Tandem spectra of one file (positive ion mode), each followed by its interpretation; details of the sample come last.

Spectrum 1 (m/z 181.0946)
97.9669 12
98.0577 10 C5H8NO+ (loss of C4H5NO)
113.9634 3
114.0900 4
115.0509 4
125.0693 100 C6H9N2O+ (loss of C3H4O)
126.0727 17
153.0999 7 C8H13N2O+ (loss of CO)
154.1052 4
181.0970 84 precursor
Annotation: Best ion formula, uncertain: C9H13N2O2+. This scan alone may not settle the call. Elutes at 3.5 min.

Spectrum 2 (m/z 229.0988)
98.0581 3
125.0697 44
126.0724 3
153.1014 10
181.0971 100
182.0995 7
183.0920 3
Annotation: The ion is C10H17N2O2S+. Elutes at 3.5 min.

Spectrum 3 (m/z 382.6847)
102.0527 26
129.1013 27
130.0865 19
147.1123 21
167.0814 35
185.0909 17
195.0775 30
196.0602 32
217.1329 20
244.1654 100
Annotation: Fragments with one fitting formula: 130.0865 C6H12NO2+, 102.0527 C4H8NO2+. Elutes at 3.5 min.

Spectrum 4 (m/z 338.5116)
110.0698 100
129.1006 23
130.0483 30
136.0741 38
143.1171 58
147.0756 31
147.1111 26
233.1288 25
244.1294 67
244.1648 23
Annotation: Unassigned. Elutes at 3.6 min.

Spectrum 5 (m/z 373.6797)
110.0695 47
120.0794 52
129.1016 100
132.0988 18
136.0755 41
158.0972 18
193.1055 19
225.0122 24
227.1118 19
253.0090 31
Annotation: Unassigned. Elutes at 3.6 min.

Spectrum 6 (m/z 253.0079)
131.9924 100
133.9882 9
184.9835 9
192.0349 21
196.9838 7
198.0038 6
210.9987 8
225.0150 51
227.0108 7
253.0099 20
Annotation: Tentative formulas, best first: C10H9N2O2S2+ (81% of fragment height). Elutes at 3.7 min.

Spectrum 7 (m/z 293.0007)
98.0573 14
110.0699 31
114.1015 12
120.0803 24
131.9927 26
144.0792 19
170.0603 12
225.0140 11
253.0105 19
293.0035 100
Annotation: Unknown. Elutes at 3.7 min.

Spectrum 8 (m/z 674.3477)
147.0750 8 C5H11N2O3+
233.1284 13
244.1292 100
245.1324 10
261.1228 7
268.1656 4
407.1918 3
504.2447 26
505.2494 7
674.3483 5 precursor
Annotation: [M+H]+ of C32H47N7O9; a weak lead is CC(N)C(=O)NC(C(=O)N1CCCC1C(=O)NC(Cc1ccc(O)cc1)C(=O)N1CCCC1C(=O)NC(CCC(N)=O)C(=O)O)C(C)C or something close to it. Elutes at 3.7 min.
Structure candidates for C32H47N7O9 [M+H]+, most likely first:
CC(N)C(=O)NC(C(=O)N1CCCC1C(=O)NC(Cc1ccc(O)cc1)C(=O)N1CCCC1C(=O)NC(CCC(N)=O)C(=O)O)C(C)C: 0.51
not listed: 0.49

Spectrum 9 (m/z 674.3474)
143.1167 3
147.0753 11 C5H11N2O3+
233.1281 10
244.1288 100
245.1325 10
261.1226 8
268.1652 6
504.2442 30
505.2489 8
674.3499 7 precursor
Annotation: [M+H]+ of C32H47N7O9; a weak lead is CC(N)C(=O)NC(C(=O)N1CCCC1C(=O)NC(Cc1ccc(O)cc1)C(=O)N1CCCC1C(=O)NC(CCC(N)=O)C(=O)O)C(C)C or something close to it. Elutes at 3.8 min.
Structure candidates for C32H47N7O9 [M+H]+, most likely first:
CC(N)C(=O)NC(C(=O)N1CCCC1C(=O)NC(Cc1ccc(O)cc1)C(=O)N1CCCC1C(=O)NC(CCC(N)=O)C(=O)O)C(C)C: 0.51
not listed: 0.49

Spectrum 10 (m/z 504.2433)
110.0698 15 C5H8N3+
136.0745 10 C8H10NO+
147.0753 24 C5H11N2O3+
203.1016 8 C8H15N2O4+
227.1033 9 C15H15O2+
233.1274 17 C13H17N2O2+
244.1294 100
245.1311 8
263.1060 18 C18H15O2+
504.2467 11
Annotation: Ion C24H34N5O7+, likely [M+H]+ of C24H33N5O7; structure open. Class: Polypeptides. This scan alone may not settle the call. Elutes at 3.9 min.
Structure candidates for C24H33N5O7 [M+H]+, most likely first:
NC(=O)CCC(NC(=O)C1CCCN1C(=O)C(Cc1ccc(O)cc1)NC(=O)C1CCCN1)C(=O)O (in silico): 0.17
not listed: 0.83

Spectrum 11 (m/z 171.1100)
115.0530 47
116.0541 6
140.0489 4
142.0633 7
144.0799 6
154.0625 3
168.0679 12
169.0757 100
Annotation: Best ion formula, uncertain: C8H15N2O2+. Much of the strong signal is not assigned to this ion. Elutes at 3.9 min.

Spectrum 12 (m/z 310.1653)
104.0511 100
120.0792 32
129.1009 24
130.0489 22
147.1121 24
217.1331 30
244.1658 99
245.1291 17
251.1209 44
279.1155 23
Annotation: Unknown. Elutes at 4.1 min.

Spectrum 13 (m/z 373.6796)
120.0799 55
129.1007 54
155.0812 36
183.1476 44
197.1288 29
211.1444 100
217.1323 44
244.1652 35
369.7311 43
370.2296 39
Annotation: No annotation. Elutes at 4.2 min.

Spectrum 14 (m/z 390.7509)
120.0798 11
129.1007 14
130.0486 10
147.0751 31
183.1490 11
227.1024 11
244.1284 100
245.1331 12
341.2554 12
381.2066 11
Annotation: Unassigned. Elutes at 4.2 min.

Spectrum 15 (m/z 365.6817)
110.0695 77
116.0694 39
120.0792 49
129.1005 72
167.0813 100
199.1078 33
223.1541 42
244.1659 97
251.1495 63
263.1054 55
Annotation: Fragments with one fitting formula: 116.0694 C5H10NO2+. Elutes at 4.4 min.

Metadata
Organism or sample type: Xenorhabdus
Instrument: impact
Preparation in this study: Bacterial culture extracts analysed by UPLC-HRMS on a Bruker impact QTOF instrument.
Title: Xenorhabdus Photorhabdus GoetheUni
Keywords: Xenorhabdus, Photorhabus
Repository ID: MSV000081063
